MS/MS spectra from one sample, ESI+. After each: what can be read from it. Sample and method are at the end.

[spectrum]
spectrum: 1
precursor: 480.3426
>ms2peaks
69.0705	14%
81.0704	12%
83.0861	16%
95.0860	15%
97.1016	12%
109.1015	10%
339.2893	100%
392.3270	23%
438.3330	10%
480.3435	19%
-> Ion formula C24H51NO6P+; adduct and structure open. RT 942 s.

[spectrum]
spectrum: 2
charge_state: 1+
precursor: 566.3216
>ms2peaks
86.0970	24% <C5H12N+>
104.1074	100% <C5H14NO+>
146.9819	30% <C2H5NaO4P+>
184.0735	9%
361.2742	2%
383.2556	4%
463.2237	3%
507.2490	51% <C25H41NaO7P+ (loss of C3H9N)>
-> Tentatively the lipid LPC 20:4 (C28H50NO7P, [M+Na]+). Confidence 0.54. RT 949 s.

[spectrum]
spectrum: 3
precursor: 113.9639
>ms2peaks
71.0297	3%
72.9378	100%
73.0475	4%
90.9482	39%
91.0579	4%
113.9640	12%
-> Likely iron adduct ion: FeC2H4NO+. Confidence 0.97. RT 936 s.

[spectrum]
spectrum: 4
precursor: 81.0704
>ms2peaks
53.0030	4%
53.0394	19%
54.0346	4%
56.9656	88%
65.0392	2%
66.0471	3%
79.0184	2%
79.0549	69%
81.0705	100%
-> Mass differences fit C2H4 to 53.0394. Fragments with one fitting formula: 79.0549 C6H7+. RT 925 s.

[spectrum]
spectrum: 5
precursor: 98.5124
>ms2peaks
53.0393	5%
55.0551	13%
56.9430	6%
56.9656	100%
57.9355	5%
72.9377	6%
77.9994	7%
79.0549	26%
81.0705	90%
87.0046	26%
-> Unassigned. RT 932 s.

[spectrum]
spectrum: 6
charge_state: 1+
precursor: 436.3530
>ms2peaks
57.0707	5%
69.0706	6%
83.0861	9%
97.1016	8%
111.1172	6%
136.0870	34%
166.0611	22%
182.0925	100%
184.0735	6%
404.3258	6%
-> Fragments with one fitting formula: 136.0870 C7H10N3+, 111.1172 C8H15+, 97.1016 C7H13+, 83.0861 C6H11+, 69.0706 C5H9+. RT 927 s.

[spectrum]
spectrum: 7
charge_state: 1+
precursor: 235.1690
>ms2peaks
57.0707	14% <C4H9+ (loss of C11H14O2)>
92.0301	1%
95.0860	1%
179.1067	19% <C11H15O2+ (loss of C4H8)>
235.1693	100% <C15H23O2+ precursor>
-> [M+H]+ of C15H22O2; best candidate, uncertain: 3,5-Ditert-butyl-4-hydroxybenzaldehyde, CC(C)(C)c1cc(C=O)cc(C(C)(C)C)c1O. Confidence 0.59. RT 937 s.
Possible structures for C15H22O2 [M+H]+ (probability): 3,5-Ditert-butyl-4-hydroxybenzaldehyde, CC(C)(C)c1cc(C=O)cc(C(C)(C)C)c1O, p=0.59; 3,5-Di-tert-butylsalicylaldehyde, CC(C)(C)c1cc(C=O)c(O)c(C(C)(C)C)c1, p=0.06; none of these, p=0.35

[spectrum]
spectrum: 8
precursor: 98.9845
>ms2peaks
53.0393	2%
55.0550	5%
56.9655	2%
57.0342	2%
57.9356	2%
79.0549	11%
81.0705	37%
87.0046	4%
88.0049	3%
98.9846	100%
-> Best ion formula, uncertain: H4O4P+. Possibly formed in the source. RT 932 s.

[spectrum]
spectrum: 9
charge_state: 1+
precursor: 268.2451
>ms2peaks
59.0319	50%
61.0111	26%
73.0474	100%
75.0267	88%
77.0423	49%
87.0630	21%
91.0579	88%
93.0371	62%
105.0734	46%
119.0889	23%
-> Unknown. RT 935 s.

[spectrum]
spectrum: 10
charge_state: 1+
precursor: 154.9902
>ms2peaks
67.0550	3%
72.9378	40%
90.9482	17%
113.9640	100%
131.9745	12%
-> Reads as inorganic or metal-containing ion. Confidence 0.80. RT 913 s.

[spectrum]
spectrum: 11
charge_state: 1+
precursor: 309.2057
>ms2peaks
57.0707	15% <C4H9+>
85.0290	74% <C4H5O2+>
87.0449	9% <C4H7O2+>
115.0394	98% <C5H7O3+ (loss of C13H22O)>
165.0553	10% <C9H9O3+ (loss of C9H20O)>
175.1116	26% <C12H15O+ (loss of C6H14O3)>
193.1221	21%
203.1074	15%
221.1175	100% <C13H17O3+ (loss of C5H12O)>
253.1430	27%
-> Ion C18H29O4+, likely [M+H]+ of C18H28O4; structure open. Confidence 0.83. RT 938 s.

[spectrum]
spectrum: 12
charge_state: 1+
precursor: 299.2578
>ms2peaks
57.0343	13% <C3H5O+>
57.0707	49% <C4H9+>
69.0706	17% <C5H9+>
71.0862	37% <C5H11+>
81.0705	18% <C6H9+>
83.0861	15% <C6H11+>
85.1018	25% <C6H13+>
95.0860	31% <C7H11+>
109.1016	14% <C8H13+ (loss of C10H22O3)>
299.2582	100% <C18H35O3+ precursor>
-> Likely the lipid MG 15:0 (C18H36O4, [M+H-H2O]+). Confidence 0.81. RT 924 s.

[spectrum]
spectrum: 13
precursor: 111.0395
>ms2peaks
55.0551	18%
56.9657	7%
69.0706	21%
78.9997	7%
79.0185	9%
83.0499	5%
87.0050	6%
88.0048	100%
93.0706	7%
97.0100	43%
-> Not annotated. RT 941 s.

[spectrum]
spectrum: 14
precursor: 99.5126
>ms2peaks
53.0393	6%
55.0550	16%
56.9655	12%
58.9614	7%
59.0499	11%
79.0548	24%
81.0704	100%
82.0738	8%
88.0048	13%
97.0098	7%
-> No confident match or formula. RT 942 s.

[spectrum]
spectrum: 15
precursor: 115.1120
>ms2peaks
55.0551	100% <C4H7+ (loss of C3H8O)>
59.0500	72% <C3H7O+ (loss of C4H8)>
69.0705	13% <C5H9+ (loss of C2H6O)>
71.0297	6%
72.9378	28%
73.9383	23%
74.9315	9%
74.9383	27%
90.9483	9%
92.9486	12%
-> Ion C7H15O+, likely [M+H]+ of C7H14O; structure open. Confidence 0.85. RT 940 s.
Possible structures for C7H14O [M+H]+ (probability): 5-Methyl-2-hexanone, CC(=O)CCC(C)C, p=0.20; Heptanal, CCCCCCC=O, p=0.09; 4-methyl-2-hexanone, CCC(C)CC(C)=O, p=0.06; 3-Heptanone, CCCCC(=O)CC, p=0.05; 5-Methylhexan-3-one, CCC(=O)CC(C)C, p=0.03; none of these, p=0.57

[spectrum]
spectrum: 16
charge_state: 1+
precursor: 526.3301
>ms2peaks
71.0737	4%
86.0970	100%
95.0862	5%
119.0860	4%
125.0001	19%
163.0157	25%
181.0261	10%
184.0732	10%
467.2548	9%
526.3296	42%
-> Fragments with one fitting formula: 86.0970 C5H12N+. Candidate ion formulas, none certain: C28H49NO6P+, score 0.13. RT 934 s.

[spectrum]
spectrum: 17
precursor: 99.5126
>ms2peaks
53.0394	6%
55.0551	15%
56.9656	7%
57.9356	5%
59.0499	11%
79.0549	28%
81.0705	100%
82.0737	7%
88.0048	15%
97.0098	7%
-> Not annotated. RT 910 s.

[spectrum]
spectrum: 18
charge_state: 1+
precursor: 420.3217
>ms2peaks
120.0559	12% <C6H6N3+>
134.0715	19% <C7H8N3+>
136.0873	10% <C7H10N3+>
166.0611	100% <C7H8N3O2+>
180.0768	86% <C8H10N3O2+>
184.0733	24% <C7H10N3O3+>
374.3165	35%
376.3340	22% <C23H42N3O+ (loss of CO2)>
402.3124	41% <C24H40N3O2+ (loss of H2O)>
420.3268	24% <C24H42N3O3+ precursor>
-> Best ion formula, uncertain: C24H42N3O3+. Confidence 0.59. RT 941 s.

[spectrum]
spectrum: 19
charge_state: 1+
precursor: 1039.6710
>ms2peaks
86.0970	7% <C5H12N+>
104.1074	78% <C5H14NO+>
125.0002	2%
184.0734	100% <C5H15NO4P+>
258.1114	2%
502.3293	10%
520.3406	18%
-> Best ion formula, uncertain: C52H101N2O14P2+. Likely class: Glycerophospholipids. Confidence 0.84. RT 951 s.

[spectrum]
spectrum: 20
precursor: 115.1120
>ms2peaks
55.0550	100% <C4H7+ (loss of C3H8O)>
59.0499	72% <C3H7O+ (loss of C4H8)>
69.0706	12% <C5H9+ (loss of C2H6O)>
72.9378	27%
73.9381	22%
74.9316	9%
74.9383	24%
90.9483	9%
91.9486	10%
92.9486	14%
-> Ion C7H15O+, likely [M+H]+ of C7H14O; structure open. Confidence 0.85. RT 916 s.
Possible structures for C7H14O [M+H]+ (probability): 5-Methyl-2-hexanone, CC(=O)CCC(C)C, p=0.20; Heptanal, CCCCCCC=O, p=0.09; 4-methyl-2-hexanone, CCC(C)CC(C)=O, p=0.06; 3-Heptanone, CCCCC(=O)CC, p=0.05; 5-Methylhexan-3-one, CCC(=O)CC(C)C, p=0.03; none of these, p=0.57

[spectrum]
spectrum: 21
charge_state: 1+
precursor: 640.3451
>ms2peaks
81.0705	8% <C6H9+>
106.0656	11% <C7H8N+>
122.0603	28% <C7H8NO+>
140.0707	19% <C7H10NO2+>
152.0708	19% <C8H10NO2+>
184.0733	10% <C5H15NO4P+>
188.0918	41% <C8H14NO4+>
220.0370	11% <C7H11NO5P+>
337.2738	100%
538.2925	11%
-> Ion C29H55NO12P+, likely [M+H]+ of C29H54NO12P; structure open. Confidence 0.91. RT 921 s.
Possible structures for C29H54NO12P [M+H]+ (probability): CCCCCC=CCC=CCCCCCCCC(=O)OCC(O)COP(=O)(O)OCCNCC1(O)OCC(O)C(O)C1O, p=0.39; CCCCCC=CCC=CCCCCCCCC(=O)OC(CO)COP(=O)(O)OCCNCC1(O)OCC(O)C(O)C1O, p=0.27; Hexosyl LPE 18:2, CCCCCC=CCC=CCCCCCCCC(=O)OC(CO)COP(=O)(O)OCCNC1OC(CO)C(O)C(O)C1O, p=0.06; none of these, p=0.28

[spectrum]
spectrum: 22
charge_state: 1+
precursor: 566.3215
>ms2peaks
67.0550	4%
81.0705	5% <C6H9+>
86.0970	29% <C5H12N+>
93.0704	3%
95.0860	5% <C7H11+>
107.0859	3%
146.9819	100% <C2H5NaO4P+>
361.2739	27% <C21H38NaO3+>
383.2556	7%
507.2485	6%
-> Likely the lipid LPC 20:4 (C28H50NO7P, [M+Na]+). Confidence 0.84. RT 917 s.

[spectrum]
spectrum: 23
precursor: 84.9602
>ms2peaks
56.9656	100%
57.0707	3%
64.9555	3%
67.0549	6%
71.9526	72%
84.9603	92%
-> Reads as inorganic or metal-containing ion. Confidence 0.80. RT 933 s.

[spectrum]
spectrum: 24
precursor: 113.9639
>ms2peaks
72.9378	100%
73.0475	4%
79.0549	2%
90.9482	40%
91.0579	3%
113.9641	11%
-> Likely iron adduct ion: FeC2H4NO+. Confidence 0.97. RT 911 s.

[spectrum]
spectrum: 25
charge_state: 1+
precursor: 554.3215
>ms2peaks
86.0969	20% <C5H12N+>
104.1074	100% <C5H14NO+>
104.8622	3%
146.9818	40% <C2H5NaO4P+>
148.8200	3%
174.9878	3%
184.0732	12%
349.2735	6% <C20H38NaO3+>
370.2841	3%
495.2489	56% <C24H41NaO7P+ (loss of C3H9N)>
-> Ion C27H50NNaO7P+, likely [M+Na]+ of C27H50NO7P; structure open. Confidence 0.99. RT 943 s.

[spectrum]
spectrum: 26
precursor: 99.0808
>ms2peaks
53.0393	5% <C4H5+ (loss of C2H6O)>
55.0551	12% <C4H7+ (loss of C2H4O)>
56.9656	10%
57.9356	7%
79.0548	28%
81.0705	100% <C6H9+ (loss of H2O)>
87.0046	4%
88.0048	11%
97.0100	5%
99.0809	29% <C6H11O+ precursor>
-> Ion C6H11O+, likely [M+H]+ of C6H10O; structure open. Confidence 0.79. RT 939 s.
Possible structures for C6H10O [M+H]+ (probability): Cyclohexanone, O=C1CCCCC1, p=0.10; none of these, p=0.90

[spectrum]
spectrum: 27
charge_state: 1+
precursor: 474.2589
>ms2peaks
120.9663	17%
145.9978	3%
164.0089	3%
176.9927	4%
184.0734	10%
195.0031	13% <C3H9NaO6P+>
311.2585	41% <C19H35O3+ (loss of C2H7NNaO4P)>
351.2505	6%
413.2070	22% <C19H35NaO6P+ (loss of C2H7NO)>
431.2175	100% <C19H37NaO7P+ (loss of C2H5N)>
-> Tentatively the lipid LPE 16:1 (C21H42NO7P, [M+Na]+). Confidence 0.52. RT 911 s.

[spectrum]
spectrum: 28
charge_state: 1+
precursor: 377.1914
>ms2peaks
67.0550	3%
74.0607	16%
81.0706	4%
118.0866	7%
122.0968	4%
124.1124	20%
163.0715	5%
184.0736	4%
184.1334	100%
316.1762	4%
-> Fragments with one fitting formula: 124.1124 C8H14N+, 118.0866 C5H12NO2+, 74.0607 C3H8NO+. Candidate ion formulas, none certain: C16H29N2O8+, score 0.44. RT 913 s.

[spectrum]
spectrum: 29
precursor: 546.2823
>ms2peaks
60.0815	4% <C3H10N+>
86.0970	14% <C5H12N+>
87.1002	4%
88.0398	13% <C3H6NO2+>
104.1074	49% <C5H14NO+>
105.1107	15%
106.0503	8% <C3H8NO3+>
184.0734	100% <C5H15NO4P+>
185.0769	38%
186.0779	25%
-> Tentatively the lipid LPS 20:4 (C26H44NO9P, [M+H]+). Confidence 0.54. RT 936 s.

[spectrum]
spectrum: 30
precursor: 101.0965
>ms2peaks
55.0551	75% <C4H7+ (loss of C2H6O)>
56.9656	5%
57.0706	3%
59.0499	10% <C3H7O+ (loss of C3H6)>
60.0452	4%
83.0861	100% <C6H11+ (loss of H2O)>
101.0965	18% <C6H13O+ precursor>
-> Ion C6H13O+, likely [M+H]+ of C6H12O; structure open. Confidence 0.88. RT 927 s.
Possible structures for C6H12O [M+H]+ (probability): Ethyl isopropyl ketone, CCC(=O)C(C)C, p=0.12; Methyl isobutyl ketone, CC(=O)CC(C)C, p=0.03; none of these, p=0.85

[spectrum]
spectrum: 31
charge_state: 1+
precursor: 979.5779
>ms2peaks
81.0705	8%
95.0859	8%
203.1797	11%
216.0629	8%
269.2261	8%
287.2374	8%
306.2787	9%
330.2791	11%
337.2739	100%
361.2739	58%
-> Fragments with one fitting formula: 95.0859 C7H11+, 81.0705 C6H9+. RT 945 s.

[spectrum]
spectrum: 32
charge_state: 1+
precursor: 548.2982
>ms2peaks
67.0550	25% <C5H7+>
69.0705	12% <C5H9+>
81.0705	44% <C6H9+>
93.0705	16% <C7H9+>
95.0862	30% <C7H11+>
107.0860	11% <C8H11+>
109.1016	14% <C8H13+>
121.1016	11% <C9H13+>
184.0735	24% <C5H15NO4P+>
363.2895	100%
-> Ion formula C26H47NO9P+; adduct and structure open. Confidence 0.96. RT 953 s.

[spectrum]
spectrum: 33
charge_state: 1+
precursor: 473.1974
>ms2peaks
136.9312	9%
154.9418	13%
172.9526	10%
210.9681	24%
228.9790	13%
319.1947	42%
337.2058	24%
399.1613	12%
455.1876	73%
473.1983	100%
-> Candidate ion formulas, none certain: C24H34NaO6S+, score 0.08. RT 927 s.

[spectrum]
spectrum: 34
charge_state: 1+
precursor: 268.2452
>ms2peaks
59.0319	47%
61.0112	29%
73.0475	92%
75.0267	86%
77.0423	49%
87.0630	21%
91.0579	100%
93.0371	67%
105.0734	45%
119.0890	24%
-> Not annotated. RT 914 s.

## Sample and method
Source: Caenorhabditis elegans
Mass spectrometer: Q Exactive HF
Study design: Comparative metabolomics of C. elegans mutants lacking lysosome-related organelles (glo-1) or carboxylesterases (cest genes) against wild type, to find which modular ascarosides and glucosides depend on them. Worm body (endo) and spent medium (exo) extracts were analysed.
Material: worm body (endo-metabolome)
Method: MS2 acquisition: top5
Genotype: glo-1 null mutant
Title: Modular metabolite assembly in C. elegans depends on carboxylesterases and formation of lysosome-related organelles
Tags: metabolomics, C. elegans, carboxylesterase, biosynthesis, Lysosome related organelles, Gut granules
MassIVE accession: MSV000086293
